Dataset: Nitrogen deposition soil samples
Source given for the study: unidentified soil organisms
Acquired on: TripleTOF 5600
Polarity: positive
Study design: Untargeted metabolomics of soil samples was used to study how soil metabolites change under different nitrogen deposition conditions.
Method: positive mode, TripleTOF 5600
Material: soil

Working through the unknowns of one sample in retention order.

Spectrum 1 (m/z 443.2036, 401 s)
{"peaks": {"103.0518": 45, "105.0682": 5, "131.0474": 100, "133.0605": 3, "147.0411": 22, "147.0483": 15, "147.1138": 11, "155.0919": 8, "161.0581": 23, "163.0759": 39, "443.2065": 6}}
Ion formula C25H31O7+; adduct and structure open. A better scan would help confirm this. Some main peaks are unassigned, so the spectrum may be mixed.

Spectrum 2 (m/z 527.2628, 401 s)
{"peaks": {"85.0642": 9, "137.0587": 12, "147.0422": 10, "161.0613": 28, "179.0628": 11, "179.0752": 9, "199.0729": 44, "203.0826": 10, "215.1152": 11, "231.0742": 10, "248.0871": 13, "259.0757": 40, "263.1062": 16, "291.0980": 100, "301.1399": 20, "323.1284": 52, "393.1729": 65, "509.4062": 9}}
Tentative composition C30H39O8+. A better scan would help confirm this.

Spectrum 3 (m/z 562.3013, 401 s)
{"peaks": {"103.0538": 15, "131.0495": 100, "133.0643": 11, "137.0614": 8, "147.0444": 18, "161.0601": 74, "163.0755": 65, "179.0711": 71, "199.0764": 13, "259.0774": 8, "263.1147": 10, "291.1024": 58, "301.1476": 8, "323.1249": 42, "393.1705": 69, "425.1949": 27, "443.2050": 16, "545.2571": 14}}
[M+NH4]+ of C30H40O9; a weak lead is COc1cc(C(O)C(COC(=O)CC(C)C)Oc2ccc(C=CCOC(=O)CC(C)C)cc2OC)ccc1O or something close to it. (p = 0.51).
Fragment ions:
- 103.0538 C8H7+
- 131.0495 C9H7O+
- 133.0643 C9H9O+
- 147.0444 C9H7O2+
- 161.0601 C10H9O2+
- 163.0755 C10H11O2+
- 179.0711 C10H11O3+
- 199.0764 C13H11O2+
- 259.0774 C18H11O2+
- 263.1147 C11H19O7+
- 291.1024 C19H15O3+
- 443.2050 C25H31O7+ (loss of C5H13NO2)
Chance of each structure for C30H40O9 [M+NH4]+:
- COc1cc(C(O)C(COC(=O)CC(C)C)Oc2ccc(C=CCOC(=O)CC(C)C)cc2OC)ccc1O 0.41
- none of these 0.59

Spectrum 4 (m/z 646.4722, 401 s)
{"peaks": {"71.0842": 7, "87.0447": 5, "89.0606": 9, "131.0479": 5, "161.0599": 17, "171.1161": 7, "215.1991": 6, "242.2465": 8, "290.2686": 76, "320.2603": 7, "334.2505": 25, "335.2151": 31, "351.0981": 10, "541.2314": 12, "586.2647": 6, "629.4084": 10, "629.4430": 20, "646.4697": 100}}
Small ions: 89.0606 C4H9O2+, 87.0447 C4H7O2+. No formula scored well. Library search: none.

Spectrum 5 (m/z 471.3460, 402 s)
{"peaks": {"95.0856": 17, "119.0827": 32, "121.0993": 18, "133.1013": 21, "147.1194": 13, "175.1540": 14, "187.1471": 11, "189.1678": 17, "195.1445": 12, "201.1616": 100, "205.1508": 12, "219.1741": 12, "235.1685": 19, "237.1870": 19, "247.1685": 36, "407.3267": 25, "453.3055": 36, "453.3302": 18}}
Ion formula C30H47O4+; adduct and structure open. Some main peaks are unassigned, so the spectrum may be mixed.

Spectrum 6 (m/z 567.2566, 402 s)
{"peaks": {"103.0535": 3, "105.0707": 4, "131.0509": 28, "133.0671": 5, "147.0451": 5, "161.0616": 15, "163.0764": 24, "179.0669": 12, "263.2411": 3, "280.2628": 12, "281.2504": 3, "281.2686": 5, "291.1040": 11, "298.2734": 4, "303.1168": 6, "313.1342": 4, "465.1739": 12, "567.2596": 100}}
Ion formula C30H40NaO9+; adduct and structure open. A better scan would help confirm this.

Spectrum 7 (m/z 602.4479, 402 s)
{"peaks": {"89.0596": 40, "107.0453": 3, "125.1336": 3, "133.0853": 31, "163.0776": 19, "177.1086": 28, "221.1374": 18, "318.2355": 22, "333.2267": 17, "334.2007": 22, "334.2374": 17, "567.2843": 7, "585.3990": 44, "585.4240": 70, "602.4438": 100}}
Losses from the precursor: NH3 to 585.4240. Small ions: 89.0596 C4H9O2+. No formula scored well. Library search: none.

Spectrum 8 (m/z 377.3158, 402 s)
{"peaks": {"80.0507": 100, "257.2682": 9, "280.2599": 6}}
Tentative composition C23H41N2O2+. (p = 0.68).
Fragment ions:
- 80.0507 C5H6N+

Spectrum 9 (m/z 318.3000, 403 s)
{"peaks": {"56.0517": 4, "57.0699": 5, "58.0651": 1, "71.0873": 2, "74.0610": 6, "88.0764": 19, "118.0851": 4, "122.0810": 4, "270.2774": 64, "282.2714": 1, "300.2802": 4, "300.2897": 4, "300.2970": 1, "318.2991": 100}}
Tentative composition C18H40NO3+. The call may need more than this one scan.

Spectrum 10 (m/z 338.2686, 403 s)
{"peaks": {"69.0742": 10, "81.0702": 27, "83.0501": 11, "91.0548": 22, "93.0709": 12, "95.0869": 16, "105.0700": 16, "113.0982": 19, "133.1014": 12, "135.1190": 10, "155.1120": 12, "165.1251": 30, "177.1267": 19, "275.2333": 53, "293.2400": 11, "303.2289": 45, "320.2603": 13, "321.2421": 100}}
Ion formula C20H36NO3+; adduct and structure open. A better scan would help confirm this. (p = 0.98).
Fragment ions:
- 81.0702 C6H9+
- 83.0501 C5H7O+
- 91.0548 C7H7+
- 93.0709 C7H9+
- 95.0869 C7H11+
- 105.0700 C8H9+
- 133.1014 C10H13+
- 177.1267 C12H17O+ (loss of C8H19NO2)
- 320.2603 C20H34NO2+ (loss of H2O)
- 321.2421 C20H33O3+ (loss of NH3)

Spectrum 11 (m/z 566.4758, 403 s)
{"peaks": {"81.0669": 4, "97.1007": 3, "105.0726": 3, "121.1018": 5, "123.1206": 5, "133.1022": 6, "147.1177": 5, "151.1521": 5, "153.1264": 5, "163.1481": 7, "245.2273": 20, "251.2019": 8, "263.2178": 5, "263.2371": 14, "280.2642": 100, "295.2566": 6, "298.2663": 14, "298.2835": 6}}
Tentative composition C34H64NO5+. (p = 0.86).
Fragment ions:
- 121.1018 C9H13+
- 133.1022 C10H13+
- 147.1177 C11H15+
- 163.1481 C12H19+
- 245.2273 C18H29+
- 251.2019 C16H27O2+
- 263.2371 C18H31O+
- 280.2642 C18H34NO+
- 298.2663 C22H34+•

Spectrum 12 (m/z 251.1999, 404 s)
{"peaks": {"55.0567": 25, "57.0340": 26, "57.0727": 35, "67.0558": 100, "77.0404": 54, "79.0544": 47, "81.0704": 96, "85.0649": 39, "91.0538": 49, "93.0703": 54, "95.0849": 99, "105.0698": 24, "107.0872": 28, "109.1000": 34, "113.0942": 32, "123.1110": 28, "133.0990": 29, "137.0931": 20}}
C16H27O2+; most likely C16H26O2 as [M+H]+. No structure assigned. A better scan would help confirm this. (p = 0.71).
Fragment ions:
- 57.0340 C3H5O+ (loss of C13H22O)
- 79.0544 C6H7+ (loss of C10H20O2)
- 81.0704 C6H9+ (loss of C10H18O2)
- 85.0649 C5H9O+ (loss of C11H18O)
- 91.0538 C7H7+ (loss of C9H20O2)
- 93.0703 C7H9+ (loss of C9H18O2)
- 95.0849 C7H11+ (loss of C9H16O2)
- 105.0698 C8H9+ (loss of C8H18O2)
Chance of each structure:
- Sclareolide, CC1(C)CCCC2(C)C1CCC1(C)OC(=O)CC12 as [M+H]+ 0.31
- COC1CC(C)(C)C2CCC3(CO)CC12CCC3O as [M+H-H2O]+ 0.03
- none of these 0.66

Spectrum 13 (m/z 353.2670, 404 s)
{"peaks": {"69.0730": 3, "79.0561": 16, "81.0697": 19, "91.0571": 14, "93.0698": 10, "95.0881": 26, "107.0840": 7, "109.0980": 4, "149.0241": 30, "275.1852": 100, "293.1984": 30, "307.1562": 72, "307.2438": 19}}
Tentative composition C21H37O4+. A better scan would help confirm this. Some main peaks are unassigned, so the spectrum may be mixed.

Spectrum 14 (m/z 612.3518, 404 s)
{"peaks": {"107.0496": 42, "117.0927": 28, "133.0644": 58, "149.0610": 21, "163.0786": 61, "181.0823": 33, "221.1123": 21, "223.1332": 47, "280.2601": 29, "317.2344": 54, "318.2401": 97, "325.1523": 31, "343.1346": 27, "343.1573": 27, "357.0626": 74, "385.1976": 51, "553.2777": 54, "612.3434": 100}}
Losses from the precursor: C3H9N to 553.2777. No formula scored well. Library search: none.

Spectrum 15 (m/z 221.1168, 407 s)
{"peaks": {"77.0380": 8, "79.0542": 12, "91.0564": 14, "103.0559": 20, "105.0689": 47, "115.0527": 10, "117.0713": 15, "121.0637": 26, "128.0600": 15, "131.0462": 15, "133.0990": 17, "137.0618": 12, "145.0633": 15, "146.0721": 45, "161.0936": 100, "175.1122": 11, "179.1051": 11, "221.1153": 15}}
Ion formula C13H17O3+; adduct and structure open. Another ion of the same compound would help confirm this. Some main peaks are unassigned, so the spectrum may be mixed.

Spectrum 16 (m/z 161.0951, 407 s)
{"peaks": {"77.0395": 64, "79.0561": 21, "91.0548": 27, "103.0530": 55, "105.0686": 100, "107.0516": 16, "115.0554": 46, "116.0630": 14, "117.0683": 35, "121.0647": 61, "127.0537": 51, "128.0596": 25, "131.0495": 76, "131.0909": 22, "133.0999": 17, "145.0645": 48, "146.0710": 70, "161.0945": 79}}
Losses from the precursor: CO to 133.0999. Small ions: 115.0554 C9H7+, 91.0548 C7H7+, 77.0395 C6H5+. No formula scored well. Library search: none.

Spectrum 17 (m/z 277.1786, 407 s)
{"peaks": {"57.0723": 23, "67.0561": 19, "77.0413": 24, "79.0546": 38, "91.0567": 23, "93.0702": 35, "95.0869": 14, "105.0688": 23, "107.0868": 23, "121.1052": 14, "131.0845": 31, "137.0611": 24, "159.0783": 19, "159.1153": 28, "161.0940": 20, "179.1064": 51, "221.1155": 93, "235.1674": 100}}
Losses from the precursor: C2H2O to 235.1674, C4H8 to 221.1155. Small ions: 107.0868 C8H11+, 95.0869 C7H11+, 93.0702 C7H9+, 79.0546 C6H7+. No formula scored well. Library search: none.

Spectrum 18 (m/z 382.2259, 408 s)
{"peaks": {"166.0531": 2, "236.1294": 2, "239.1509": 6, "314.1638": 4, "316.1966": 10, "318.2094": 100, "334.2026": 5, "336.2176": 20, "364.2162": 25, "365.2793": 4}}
Tentative composition C17H36NO6S+. (p = 0.68).
Fragment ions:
- 239.1509 C10H23O6+ (loss of C7H13NS)
- 316.1966 C16H30NO3S+ (loss of CH6O3)
- 318.2094 C16H32NO3S+ (loss of CH2O2 + H2O)
- 364.2162 C17H34NO5S+ (loss of H2O)

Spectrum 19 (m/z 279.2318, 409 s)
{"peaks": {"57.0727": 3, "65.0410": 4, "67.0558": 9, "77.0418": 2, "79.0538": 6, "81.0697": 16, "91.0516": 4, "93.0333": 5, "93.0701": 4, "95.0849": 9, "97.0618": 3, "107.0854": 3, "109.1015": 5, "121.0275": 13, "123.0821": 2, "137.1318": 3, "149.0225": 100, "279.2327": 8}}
Ion formula C18H31O2+; adduct and structure open. Some main peaks are unassigned, so the spectrum may be mixed.

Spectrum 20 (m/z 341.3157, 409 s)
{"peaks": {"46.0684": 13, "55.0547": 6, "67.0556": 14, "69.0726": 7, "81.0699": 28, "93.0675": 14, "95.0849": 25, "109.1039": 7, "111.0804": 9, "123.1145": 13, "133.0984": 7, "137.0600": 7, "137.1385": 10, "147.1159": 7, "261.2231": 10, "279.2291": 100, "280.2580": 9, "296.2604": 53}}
Losses from the precursor: C2H7N to 296.2604. Small ions: 81.0699 C6H9+, 67.0556 C5H7+, 55.0547 C4H7+. No formula scored well. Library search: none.

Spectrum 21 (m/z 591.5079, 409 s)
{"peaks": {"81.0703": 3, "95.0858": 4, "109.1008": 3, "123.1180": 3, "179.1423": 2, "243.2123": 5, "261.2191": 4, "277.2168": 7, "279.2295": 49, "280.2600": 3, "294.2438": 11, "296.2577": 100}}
The ion at 296.2577 would be the monomer if this is a proton-bound dimer. Formula candidates: C36H67N2O4+, score 0.75. If C36H67N2O4+: peaks explained: 296.2577 C18H34NO2+, 294.2438 C18H32NO2+, 279.2295 C13H31N2O4+, 277.2168 C18H29O2+, 243.2123 C18H27+, 95.0858 C7H11+. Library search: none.

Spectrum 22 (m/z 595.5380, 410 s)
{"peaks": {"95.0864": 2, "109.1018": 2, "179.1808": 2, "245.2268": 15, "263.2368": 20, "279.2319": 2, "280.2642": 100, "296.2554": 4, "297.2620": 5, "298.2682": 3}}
Tentative composition C36H71N2O4+. (p = 0.65).
Fragment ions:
- 245.2268 C18H29+
- 263.2368 C18H31O+
- 280.2642 C18H34NO+

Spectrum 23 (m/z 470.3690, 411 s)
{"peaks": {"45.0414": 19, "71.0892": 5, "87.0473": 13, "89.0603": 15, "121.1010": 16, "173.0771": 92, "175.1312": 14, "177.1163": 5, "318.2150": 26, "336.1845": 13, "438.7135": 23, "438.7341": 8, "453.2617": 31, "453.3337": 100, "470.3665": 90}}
Ion formula C23H52NO8+; adduct and structure open. A better scan would help confirm this.

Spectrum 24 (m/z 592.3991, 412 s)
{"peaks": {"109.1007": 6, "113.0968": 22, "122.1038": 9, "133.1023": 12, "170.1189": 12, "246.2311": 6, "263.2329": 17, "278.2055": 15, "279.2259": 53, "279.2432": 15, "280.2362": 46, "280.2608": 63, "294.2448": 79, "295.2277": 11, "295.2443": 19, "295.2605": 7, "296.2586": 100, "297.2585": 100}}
Small ions: 170.1189 C9H16NO2+, 133.1023 C10H13+. No formula scored well. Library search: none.

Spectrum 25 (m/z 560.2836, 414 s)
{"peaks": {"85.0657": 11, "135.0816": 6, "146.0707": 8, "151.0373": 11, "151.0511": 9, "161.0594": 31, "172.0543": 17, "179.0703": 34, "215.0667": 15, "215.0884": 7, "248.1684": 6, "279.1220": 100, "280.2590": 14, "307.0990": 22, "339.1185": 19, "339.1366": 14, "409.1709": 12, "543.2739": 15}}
Small ions: 135.0816 C9H11O+, 85.0657 C5H9O+. No formula scored well. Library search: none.
